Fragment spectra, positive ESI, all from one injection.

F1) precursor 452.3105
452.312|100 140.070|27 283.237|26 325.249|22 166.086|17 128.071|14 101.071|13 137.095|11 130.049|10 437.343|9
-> Fragments with one fitting formula: 130.049 C5H8NO3+, 128.071 C6H10NO2+, 101.071 C4H9N2O+. Formula candidates: C24H42N3O5+ 0.20. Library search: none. RT = 535 s

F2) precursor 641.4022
641.402|100[C38H57O8+ precursor] 421.346|30[C30H45O+] 204.086|10 121.101|8[C9H13+] 422.350|8 439.357|7[C30H47O2+] 109.101|7[C8H13+] 205.070|7[C8H13O6+] 135.116|7[C10H15+] 133.100|6[C10H13+]
-> Tentative composition C38H57O8+. (p = 0.78). RT = 522 s

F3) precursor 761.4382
205.071|100[C8H13O6+] 437.342|56[C30H45O2+] 671.409|40[C39H59O9+ loss of C3H6O3] 187.060|39[C8H11O5+] 671.910|32 683.400|32[C36H59O12+ loss of C6H6] 672.411|27 699.405|25[C40H59O10+ loss of C2H6O2] 419.331|24[C30H43O+] 127.038|24[C6H7O3+]
-> Tentative composition C42H65O12+. A better scan would help confirm this. (p = 0.90). RT = 530 s

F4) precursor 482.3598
482.360|100[C24H53NO6P+ precursor] 184.073|59[C5H15NO4P+] 104.107|26[C5H14NO+] 124.999|17[C2H6O4P+] 86.096|16[C5H12N+] 313.273|16[C19H37O3+] 325.273|10 166.063|5[C5H13NO3P+] 168.078|4[C5H15NO3P+] 480.344|3
-> Likely the lipid LPC O-16:0 (C24H52NO6P, [M+H]+). (p = 0.76). RT = 555 s

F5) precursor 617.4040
437.341|100[C30H45O2+] 229.195|48[C17H25+] 137.096|43[C9H13O+] 179.106|36[C11H15O2+] 438.345|32 189.163|28[C14H21+] 133.101|19[C10H13+] 455.352|14[C30H47O3+] 135.117|14[C10H15+] 109.101|13[C8H13+]
-> Tentative composition C36H57O8+. (p = 0.81). RT = 515 s

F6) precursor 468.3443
468.345|100[C23H51NO6P+ precursor] 104.107|67[C5H14NO+] 184.073|34[C5H15NO4P+] 86.097|12[C5H12N+] 125.000|12[C2H6O4P+] 466.327|5 105.110|5 166.062|5[C5H13NO3P+]
-> Tentatively the lipid LPC O-15:0 (C23H50NO6P, [M+H]+). A better scan would help confirm this. (p = 0.65). RT = 553 s

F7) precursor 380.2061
128.070|100[C6H10NO2+] 348.181|98[C19H26NO5+ loss of CH4O] 349.185|18 137.059|11[C8H9O2+] 97.028|9[C5H5O2+] 328.179|7 129.073|7 238.148|6 330.170|4[C19H24NO4+ loss of CH6O2] 350.186|3
-> C20H30NO6+; most likely C20H29NO6 as [M+H]+. No structure assigned. (p = 0.81). RT = 517 s

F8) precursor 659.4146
205.070|100[C8H13O6+] 437.342|77[C30H45O2+] 229.195|35[C17H25+] 137.096|28[C9H13O+] 97.029|27[C5H5O2+] 179.106|24[C11H15O2+] 438.346|24 127.039|23[C6H7O3+] 85.028|20[C4H5O2+] 187.060|20[C8H11O5+]
-> C38H59O9+; most likely C38H58O9 as [M+H]+. No structure assigned. (p = 0.87). RT = 529 s

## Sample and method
Species: Melophlus (sponge)
Sample: material: frozen sponge tissue; setting: Guam; method: C18 reversed phase, positive ESI, Bruker ImpactII Qq-TOF; extract: dichloromethane-methanol (1:1)
Dataset: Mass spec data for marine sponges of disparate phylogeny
Keywords: Marine sponge, Natural products
Repository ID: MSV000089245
